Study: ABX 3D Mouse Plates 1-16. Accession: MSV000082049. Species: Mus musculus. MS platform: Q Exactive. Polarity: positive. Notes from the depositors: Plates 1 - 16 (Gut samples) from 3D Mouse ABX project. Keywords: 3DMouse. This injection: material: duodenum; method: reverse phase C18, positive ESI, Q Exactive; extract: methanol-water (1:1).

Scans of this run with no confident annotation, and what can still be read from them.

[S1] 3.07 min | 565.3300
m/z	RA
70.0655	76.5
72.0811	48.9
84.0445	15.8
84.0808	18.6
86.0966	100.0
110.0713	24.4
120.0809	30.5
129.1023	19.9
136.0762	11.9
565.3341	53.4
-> By mass alone: 136.0762 C8H10NO+, 120.0809 C8H10N+, 110.0713 C5H8N3+, 86.0966 C5H12N+, 84.0808 C5H10N+, 84.0445 C4H6NO+, 72.0811 C4H10N+, 70.0655 C4H8N+. Possible markers: 120.0809 (phenylalanine immonium), 110.0713 (histidine immonium), 86.0966 (leucine or isoleucine immonium). Formula: undetermined. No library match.

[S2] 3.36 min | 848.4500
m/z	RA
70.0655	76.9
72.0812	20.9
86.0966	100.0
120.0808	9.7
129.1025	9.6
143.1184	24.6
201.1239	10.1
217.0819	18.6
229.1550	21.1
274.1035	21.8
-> Tentative composition C39H62N9O12+. Another ion of the same compound would help confirm this.
Peak assignments: 274.1035 = C10H16N3O6+ | 229.1550 = C11H21N2O3+ | 217.0819 = C8H13N2O5+ | 201.1239 = C9H17N2O3+ | 143.1184 = C7H15N2O+ | 120.0808 = C8H10N+ | 86.0966 = C5H12N+ | 72.0812 = C4H10N+ | 70.0655 = C4H8N+

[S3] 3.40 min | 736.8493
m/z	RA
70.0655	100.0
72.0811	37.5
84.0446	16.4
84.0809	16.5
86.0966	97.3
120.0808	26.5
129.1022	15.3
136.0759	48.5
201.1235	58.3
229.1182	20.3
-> By mass alone: 136.0759 C8H10NO+, 120.0808 C8H10N+, 86.0966 C5H12N+, 84.0809 C5H10N+, 84.0446 C4H6NO+, 72.0811 C4H10N+, 70.0655 C4H8N+. Possible markers: 136.0759 (tyrosine immonium), 120.0808 (phenylalanine immonium), 86.0966 (leucine or isoleucine immonium). Formula: undetermined. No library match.

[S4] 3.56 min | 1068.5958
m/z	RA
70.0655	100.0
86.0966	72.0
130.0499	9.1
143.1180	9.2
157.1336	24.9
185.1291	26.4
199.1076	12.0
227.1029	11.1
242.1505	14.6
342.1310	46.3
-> By mass alone: 157.1336 C8H17N2O+, 143.1180 C7H15N2O+, 130.0499 C5H8NO3+, 86.0966 C5H12N+, 70.0655 C4H8N+. Possible markers: 86.0966 (leucine or isoleucine immonium), 70.0655 (proline immonium). Formula: undetermined. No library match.

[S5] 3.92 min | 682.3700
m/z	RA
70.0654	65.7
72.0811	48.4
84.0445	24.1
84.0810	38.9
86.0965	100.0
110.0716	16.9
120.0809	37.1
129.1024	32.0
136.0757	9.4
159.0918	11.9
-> By mass alone: 159.0918 C10H11N2+, 136.0757 C8H10NO+, 120.0809 C8H10N+, 110.0716 C5H8N3+, 86.0965 C5H12N+, 84.0810 C5H10N+, 84.0445 C4H6NO+, 72.0811 C4H10N+, 70.0654 C4H8N+. Possible markers: 120.0809 (phenylalanine immonium), 110.0716 (histidine immonium), 86.0965 (leucine or isoleucine immonium). Tentative formulas, best first: C37H52N3O9+, score 0.15. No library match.

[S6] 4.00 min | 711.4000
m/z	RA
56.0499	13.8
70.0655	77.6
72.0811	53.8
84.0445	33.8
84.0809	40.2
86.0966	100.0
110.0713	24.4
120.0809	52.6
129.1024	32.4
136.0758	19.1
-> By mass alone: 136.0758 C8H10NO+, 120.0809 C8H10N+, 110.0713 C5H8N3+, 86.0966 C5H12N+, 84.0809 C5H10N+, 84.0445 C4H6NO+, 72.0811 C4H10N+, 70.0655 C4H8N+, 56.0499 C3H6N+. Possible markers: 136.0758 (tyrosine immonium), 120.0809 (phenylalanine immonium), 110.0713 (histidine immonium). Formula: undetermined. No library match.

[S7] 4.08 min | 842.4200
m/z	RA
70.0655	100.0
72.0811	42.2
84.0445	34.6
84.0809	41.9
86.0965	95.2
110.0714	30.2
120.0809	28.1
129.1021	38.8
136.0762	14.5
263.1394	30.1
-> By mass alone: 136.0762 C8H10NO+, 120.0809 C8H10N+, 110.0714 C5H8N3+, 86.0965 C5H12N+, 84.0809 C5H10N+, 84.0445 C4H6NO+, 72.0811 C4H10N+, 70.0655 C4H8N+. Possible markers: 120.0809 (phenylalanine immonium), 110.0714 (histidine immonium), 86.0965 (leucine or isoleucine immonium). Formula: undetermined. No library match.

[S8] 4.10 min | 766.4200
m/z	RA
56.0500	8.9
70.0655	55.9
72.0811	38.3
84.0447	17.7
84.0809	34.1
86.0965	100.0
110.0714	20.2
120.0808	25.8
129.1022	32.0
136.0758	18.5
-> By mass alone: 136.0758 C8H10NO+, 120.0808 C8H10N+, 110.0714 C5H8N3+, 86.0965 C5H12N+, 84.0809 C5H10N+, 84.0447 C4H6NO+, 72.0811 C4H10N+, 70.0655 C4H8N+, 56.0500 C3H6N+. Possible markers: 136.0758 (tyrosine immonium), 120.0808 (phenylalanine immonium), 110.0714 (histidine immonium). Formula: undetermined. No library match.

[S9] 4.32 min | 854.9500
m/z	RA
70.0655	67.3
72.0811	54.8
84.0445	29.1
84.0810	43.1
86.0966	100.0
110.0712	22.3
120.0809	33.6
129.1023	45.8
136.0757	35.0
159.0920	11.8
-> By mass alone: 159.0920 C10H11N2+, 136.0757 C8H10NO+, 120.0809 C8H10N+, 110.0712 C5H8N3+, 86.0966 C5H12N+, 84.0810 C5H10N+, 84.0445 C4H6NO+, 72.0811 C4H10N+, 70.0655 C4H8N+. Possible markers: 136.0757 (tyrosine immonium), 120.0809 (phenylalanine immonium), 110.0712 (histidine immonium). Formula: undetermined. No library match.

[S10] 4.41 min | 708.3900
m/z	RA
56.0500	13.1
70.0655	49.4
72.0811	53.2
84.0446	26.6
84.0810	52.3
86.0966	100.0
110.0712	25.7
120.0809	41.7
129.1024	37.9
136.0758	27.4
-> By mass alone: 136.0758 C8H10NO+, 120.0809 C8H10N+, 110.0712 C5H8N3+, 86.0966 C5H12N+, 84.0810 C5H10N+, 84.0446 C4H6NO+, 72.0811 C4H10N+, 70.0655 C4H8N+, 56.0500 C3H6N+. Possible markers: 136.0758 (tyrosine immonium), 120.0809 (phenylalanine immonium), 110.0712 (histidine immonium). Tentative formulas, best first: C32H58N3O14+, score 0.13. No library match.

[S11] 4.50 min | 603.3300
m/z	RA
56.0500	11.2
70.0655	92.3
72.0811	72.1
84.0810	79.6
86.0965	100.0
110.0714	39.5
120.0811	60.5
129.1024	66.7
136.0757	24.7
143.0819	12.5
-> By mass alone: 143.0819 C6H11N2O2+, 136.0757 C8H10NO+, 120.0811 C8H10N+, 110.0714 C5H8N3+, 86.0965 C5H12N+, 84.0810 C5H10N+, 72.0811 C4H10N+, 70.0655 C4H8N+, 56.0500 C3H6N+. Possible markers: 136.0757 (tyrosine immonium), 120.0811 (phenylalanine immonium), 110.0714 (histidine immonium). Formula: undetermined. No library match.

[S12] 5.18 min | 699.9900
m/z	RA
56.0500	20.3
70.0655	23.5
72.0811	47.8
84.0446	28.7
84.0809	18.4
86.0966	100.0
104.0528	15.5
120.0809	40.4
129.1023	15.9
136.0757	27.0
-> By mass alone: 136.0757 C8H10NO+, 120.0809 C8H10N+, 86.0966 C5H12N+, 84.0809 C5H10N+, 84.0446 C4H6NO+, 72.0811 C4H10N+, 70.0655 C4H8N+, 56.0500 C3H6N+. Possible markers: 136.0757 (tyrosine immonium), 120.0809 (phenylalanine immonium), 86.0966 (leucine or isoleucine immonium). Formula: undetermined. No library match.

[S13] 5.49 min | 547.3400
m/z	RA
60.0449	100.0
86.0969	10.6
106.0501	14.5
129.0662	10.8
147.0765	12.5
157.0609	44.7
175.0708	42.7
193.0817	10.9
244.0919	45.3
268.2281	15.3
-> By mass alone: 157.0609 C6H9N2O3+, 147.0765 C5H11N2O3+, 129.0662 C5H9N2O2+, 106.0501 C3H8NO3+, 86.0969 C5H12N+, 60.0449 C2H6NO+. Formula: undetermined. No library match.
